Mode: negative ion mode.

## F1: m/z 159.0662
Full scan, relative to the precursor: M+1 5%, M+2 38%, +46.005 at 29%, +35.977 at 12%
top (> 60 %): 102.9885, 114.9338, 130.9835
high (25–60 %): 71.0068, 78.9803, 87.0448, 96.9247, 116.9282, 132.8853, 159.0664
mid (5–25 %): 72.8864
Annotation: Ion formula C7H11O4-; adduct and structure open. This scan alone may not settle the call. Much of the strong signal is not assigned to this ion. tR 5.8 min. Energy setting: 35.

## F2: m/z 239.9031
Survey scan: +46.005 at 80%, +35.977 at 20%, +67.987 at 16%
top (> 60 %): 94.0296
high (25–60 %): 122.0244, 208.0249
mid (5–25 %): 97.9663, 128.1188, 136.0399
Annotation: Reads as iron adduct ion (FeC3H4O7S-). This scan alone may not settle the call. Confidence 0.78. tR 5.8 min. Energy setting: 35.

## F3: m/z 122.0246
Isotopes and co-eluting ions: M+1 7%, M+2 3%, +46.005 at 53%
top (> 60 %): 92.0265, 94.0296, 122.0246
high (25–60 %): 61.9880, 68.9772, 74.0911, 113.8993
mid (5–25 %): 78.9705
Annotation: Best ion formula, uncertain: C6H4NO2-. tR 5.8 min. Energy setting: 35.

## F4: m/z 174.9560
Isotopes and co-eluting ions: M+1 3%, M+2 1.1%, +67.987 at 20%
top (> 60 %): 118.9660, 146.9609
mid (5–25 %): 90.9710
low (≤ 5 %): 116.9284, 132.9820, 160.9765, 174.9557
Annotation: Reads as calcium adduct ion (CaC3H3O6-). Confidence 0.89. tR 5.9 min. Energy setting: 35.

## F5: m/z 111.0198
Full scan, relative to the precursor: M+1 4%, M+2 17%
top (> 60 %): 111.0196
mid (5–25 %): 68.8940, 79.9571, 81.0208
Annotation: Best ion formula, uncertain: C4H3N2O2-. This scan alone may not settle the call. tR 5.9 min. Energy setting: 35.

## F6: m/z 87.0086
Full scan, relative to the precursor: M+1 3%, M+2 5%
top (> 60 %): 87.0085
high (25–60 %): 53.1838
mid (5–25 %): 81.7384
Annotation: Ion formula C3H3O3-; adduct and structure open. Possibly formed in the source. tR 5.9 min. Energy setting: 35.

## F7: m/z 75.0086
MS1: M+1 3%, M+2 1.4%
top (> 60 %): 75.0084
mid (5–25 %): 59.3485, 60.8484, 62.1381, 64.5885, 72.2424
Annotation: Ion formula C2H3O3-; adduct and structure open. This scan alone may not settle the call. tR 5.9 min. Energy setting: 35.

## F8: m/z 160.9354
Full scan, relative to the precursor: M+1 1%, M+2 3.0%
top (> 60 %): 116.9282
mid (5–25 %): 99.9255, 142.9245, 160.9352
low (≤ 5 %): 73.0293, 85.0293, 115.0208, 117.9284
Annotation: Reads as inorganic or metal-containing ion. Confidence 0.80. tR 5.9 min. Energy setting: 35.

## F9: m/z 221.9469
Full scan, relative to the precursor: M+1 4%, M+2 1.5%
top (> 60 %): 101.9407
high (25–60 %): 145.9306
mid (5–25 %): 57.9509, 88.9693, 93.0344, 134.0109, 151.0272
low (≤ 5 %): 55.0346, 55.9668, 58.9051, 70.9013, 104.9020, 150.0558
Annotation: Reads as inorganic or metal-containing ion. Confidence 0.80. tR 5.9 min. Energy setting: 35.

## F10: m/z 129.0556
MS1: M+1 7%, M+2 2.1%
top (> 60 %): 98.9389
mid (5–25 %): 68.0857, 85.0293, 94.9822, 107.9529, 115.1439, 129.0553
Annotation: Ion formula C6H9O3-; adduct and structure open. This scan alone may not settle the call. Much of the strong signal is not assigned to this ion. tR 5.9 min. Energy setting: 35.

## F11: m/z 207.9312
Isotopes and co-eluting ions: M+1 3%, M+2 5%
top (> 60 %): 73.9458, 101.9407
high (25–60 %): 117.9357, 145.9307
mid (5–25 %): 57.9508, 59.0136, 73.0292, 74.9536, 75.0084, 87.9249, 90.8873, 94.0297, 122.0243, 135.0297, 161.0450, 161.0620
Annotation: Reads as inorganic or metal-containing ion. Confidence 0.80. tR 5.9 min. Energy setting: 35.

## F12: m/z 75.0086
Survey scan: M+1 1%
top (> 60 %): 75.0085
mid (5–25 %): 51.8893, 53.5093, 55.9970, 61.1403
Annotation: Best ion formula, uncertain: C2H3O3-. Another ion of the same compound would help confirm this. tR 6.0 min. Energy setting: 35.

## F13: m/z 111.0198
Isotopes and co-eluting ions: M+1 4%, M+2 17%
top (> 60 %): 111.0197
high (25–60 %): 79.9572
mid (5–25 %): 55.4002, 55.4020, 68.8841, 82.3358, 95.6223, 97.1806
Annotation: Reads as inorganic or metal-containing ion. This scan alone may not settle the call. Confidence 0.78. tR 6.0 min. Energy setting: 35.

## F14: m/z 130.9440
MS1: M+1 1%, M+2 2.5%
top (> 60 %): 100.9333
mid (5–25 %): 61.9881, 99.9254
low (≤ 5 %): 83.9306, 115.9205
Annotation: Reads as inorganic or metal-containing ion. Confidence 0.80. tR 6.0 min. Energy setting: 35.

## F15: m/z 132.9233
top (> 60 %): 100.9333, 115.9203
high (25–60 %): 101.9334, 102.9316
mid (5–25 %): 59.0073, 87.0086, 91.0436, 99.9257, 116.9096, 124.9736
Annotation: Reads as inorganic or metal-containing ion. Confidence 0.80. tR 6.0 min. Energy setting: 35.

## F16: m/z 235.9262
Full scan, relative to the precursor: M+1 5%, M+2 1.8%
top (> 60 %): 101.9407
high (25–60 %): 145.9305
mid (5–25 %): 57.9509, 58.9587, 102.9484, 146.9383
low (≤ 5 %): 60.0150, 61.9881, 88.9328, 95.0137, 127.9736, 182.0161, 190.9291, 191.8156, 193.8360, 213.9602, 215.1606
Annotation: Reads as inorganic or metal-containing ion. Confidence 0.80. tR 6.0 min. Energy setting: 35.

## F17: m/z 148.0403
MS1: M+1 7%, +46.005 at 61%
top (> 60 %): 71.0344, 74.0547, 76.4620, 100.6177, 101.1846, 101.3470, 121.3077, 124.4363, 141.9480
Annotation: Best ion formula, uncertain: C8H6NO2-. Much of the strong signal is not assigned to this ion. tR 6.0 min. Energy setting: 35.

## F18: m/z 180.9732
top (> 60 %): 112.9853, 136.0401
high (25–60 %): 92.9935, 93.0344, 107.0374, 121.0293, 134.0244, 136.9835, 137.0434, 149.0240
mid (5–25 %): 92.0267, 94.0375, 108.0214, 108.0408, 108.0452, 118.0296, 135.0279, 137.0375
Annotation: Best ion formula, uncertain: C3HF3NaO4-. Another ion of the same compound would help confirm this. Much of the strong signal is not assigned to this ion. The spectrum may be mixed. tR 6.0 min. Energy setting: 35.

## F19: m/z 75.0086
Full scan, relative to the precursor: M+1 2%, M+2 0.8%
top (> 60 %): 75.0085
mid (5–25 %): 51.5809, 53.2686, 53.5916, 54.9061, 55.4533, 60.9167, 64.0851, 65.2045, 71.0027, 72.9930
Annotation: Best ion formula, uncertain: C2H3O3-. tR 6.0 min. Energy setting: 35.

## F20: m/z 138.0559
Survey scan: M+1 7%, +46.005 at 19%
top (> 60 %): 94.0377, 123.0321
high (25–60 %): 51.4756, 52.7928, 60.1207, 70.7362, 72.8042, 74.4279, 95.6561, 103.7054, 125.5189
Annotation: C7H8NO2-; most likely C7H9NO2 as [M-H]-. No structure assigned. Much of the strong signal is not assigned to this ion. tR 6.0 min. Energy setting: 35.

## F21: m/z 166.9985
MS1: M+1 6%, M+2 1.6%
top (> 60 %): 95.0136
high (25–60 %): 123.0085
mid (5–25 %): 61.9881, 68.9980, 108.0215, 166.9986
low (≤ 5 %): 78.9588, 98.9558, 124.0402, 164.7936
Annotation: Best ion formula, uncertain: C7H3O5-. This spectrum alone may not be enough to confirm it. Confidence 0.80. tR 6.1 min. Energy setting: 35.
Structure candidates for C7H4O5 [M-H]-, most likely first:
- O=C(O)C1=CC(=O)C(=O)C(O)=C1, p=0.09
- O=C(O)C1=CC(=O)C(O)=CC1=O (in silico), p=0.03
- not listed, p=0.88
Assigned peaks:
- m/z 166.9986 C7H3O5- precursor
- m/z 95.0136 C5H3O2- (loss of C2O3)
- m/z 68.9980 C3HO2- (loss of C4H2O3)

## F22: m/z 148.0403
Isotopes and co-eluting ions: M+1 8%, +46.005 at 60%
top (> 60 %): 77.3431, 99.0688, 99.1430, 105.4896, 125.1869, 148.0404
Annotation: Best ion formula, uncertain: C8H6NO2-. Possibly formed in the source. Much of the strong signal is not assigned to this ion. tR 6.1 min. Energy setting: 35.

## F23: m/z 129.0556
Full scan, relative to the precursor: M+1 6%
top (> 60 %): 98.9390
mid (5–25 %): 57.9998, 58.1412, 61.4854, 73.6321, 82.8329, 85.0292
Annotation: Best ion formula, uncertain: C6H9O3-. Much of the strong signal is not assigned to this ion. tR 6.1 min. Energy setting: 35.

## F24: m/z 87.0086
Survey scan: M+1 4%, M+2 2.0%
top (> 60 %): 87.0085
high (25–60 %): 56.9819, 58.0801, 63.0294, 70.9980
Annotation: Ion formula C3H3O3-; adduct and structure open. Possibly formed in the source. Much of the strong signal is not assigned to this ion. tR 6.1 min. Energy setting: 35.

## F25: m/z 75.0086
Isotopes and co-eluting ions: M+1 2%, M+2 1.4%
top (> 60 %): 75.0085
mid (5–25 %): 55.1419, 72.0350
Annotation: Ion formula C2H3O3-; adduct and structure open. This scan alone may not settle the call. tR 6.1 min. Energy setting: 35.

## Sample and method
Source: Homo sapiens
Mass spectrometer: Thermo Fusion Tribrid Orbitrap
Material: colon biopsy
Clinical group: ulcerative colitis
Treatment: after FMT-AID
Sample: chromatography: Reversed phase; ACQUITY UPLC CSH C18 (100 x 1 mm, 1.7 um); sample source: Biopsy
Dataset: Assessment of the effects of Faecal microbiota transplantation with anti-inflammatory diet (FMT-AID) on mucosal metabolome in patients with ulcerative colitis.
